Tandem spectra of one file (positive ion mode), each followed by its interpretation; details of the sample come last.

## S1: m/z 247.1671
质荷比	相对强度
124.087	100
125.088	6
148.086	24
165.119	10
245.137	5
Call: Best ion formula, uncertain: C12H19N6+. The call may need more than this one scan. Eluted at 10.7 min.
Peak assignments: 124.087 C6H10N3+

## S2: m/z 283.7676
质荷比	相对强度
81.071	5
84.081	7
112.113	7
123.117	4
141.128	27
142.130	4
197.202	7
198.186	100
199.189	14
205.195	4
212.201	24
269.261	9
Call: Formula: undetermined. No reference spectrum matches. Eluted at 9.0 min.

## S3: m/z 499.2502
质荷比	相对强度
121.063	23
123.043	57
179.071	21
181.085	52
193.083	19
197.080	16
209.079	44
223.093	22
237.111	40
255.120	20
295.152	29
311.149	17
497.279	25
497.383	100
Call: Formula: undetermined. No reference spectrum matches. Eluted at 10.1 min.

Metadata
Instrument: maXis
Study design: Crude synthetic mixtures of N-acyl amides, made with fatty acids of different chain lengths and unsaturation, were analysed by LC-MS/MS. The spectra serve as reference standards for reverse metabolomics searches of public datasets. There is no biological comparison.
Material: synthetic N-acyl amide mixture from C9:0 fatty acid
Method: LC-MS/MS positive mode, maXis Q-ToF
Run type: standard
Data set: Synthetic mixtures of acyl amides
Repository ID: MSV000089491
